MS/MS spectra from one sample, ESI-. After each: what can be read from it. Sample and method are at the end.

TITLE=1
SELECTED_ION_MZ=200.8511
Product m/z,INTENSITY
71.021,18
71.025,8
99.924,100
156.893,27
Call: Likely inorganic or metal-containing ion. A better scan would help confirm this. (p = 0.78) The spectrum may be mixed. Observed at 415 s. Collision energy 21.5.

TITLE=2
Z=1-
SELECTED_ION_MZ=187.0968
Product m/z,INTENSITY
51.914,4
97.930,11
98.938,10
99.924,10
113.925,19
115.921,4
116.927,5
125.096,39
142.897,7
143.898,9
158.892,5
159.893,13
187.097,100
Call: Likely inorganic or metal-containing ion. A better scan would help confirm this. (p = 0.78). Observed at 415 s. Collision energy 21.5.

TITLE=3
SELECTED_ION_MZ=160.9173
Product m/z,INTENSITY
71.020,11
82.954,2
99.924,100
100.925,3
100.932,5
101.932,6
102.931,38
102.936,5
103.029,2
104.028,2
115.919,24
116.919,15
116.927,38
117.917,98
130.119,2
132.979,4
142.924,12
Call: Likely inorganic or metal-containing ion. (p = 0.80) The spectrum may be mixed. Observed at 412 s. Collision energy 21.5.

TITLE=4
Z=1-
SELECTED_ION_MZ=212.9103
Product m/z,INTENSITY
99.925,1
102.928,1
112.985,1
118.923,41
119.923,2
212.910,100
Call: Likely inorganic or metal-containing ion. (p = 0.80). Observed at 413 s. Collision energy 21.5.

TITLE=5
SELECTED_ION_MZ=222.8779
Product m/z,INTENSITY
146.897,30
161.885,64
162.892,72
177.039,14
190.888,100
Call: Likely inorganic or metal-containing ion. (p = 0.80). Observed at 413 s. Collision energy 21.5.

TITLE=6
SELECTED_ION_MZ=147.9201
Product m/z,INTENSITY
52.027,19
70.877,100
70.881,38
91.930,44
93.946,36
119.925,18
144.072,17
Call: Likely inorganic or metal-containing ion. (p = 0.80). Observed at 414 s. Collision energy 21.5.

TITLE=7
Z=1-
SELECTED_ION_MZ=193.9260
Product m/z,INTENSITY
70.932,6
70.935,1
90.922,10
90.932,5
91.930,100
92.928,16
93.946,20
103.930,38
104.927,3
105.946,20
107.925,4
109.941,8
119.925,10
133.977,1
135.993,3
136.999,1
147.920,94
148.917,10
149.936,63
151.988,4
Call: Likely inorganic or metal-containing ion. (p = 0.80). Observed at 414 s. Collision energy 21.5.

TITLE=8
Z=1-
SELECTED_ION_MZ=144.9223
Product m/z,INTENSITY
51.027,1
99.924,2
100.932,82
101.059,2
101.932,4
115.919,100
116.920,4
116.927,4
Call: Likely inorganic or metal-containing ion. (p = 0.80). Observed at 413 s. Collision energy 21.5.

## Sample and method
Organism or sample type: Solanum lycopersicum
Mass spectrometer: Thermo Q Exactive Plus Orbitrap
Run details: method: C30 reversed phase, negative mode; strain: Moneymaker; material: roots; extract: isopropanol/chloroform/methanol lipid extraction; treatment: hypoxia (48 h waterlogging)
Project: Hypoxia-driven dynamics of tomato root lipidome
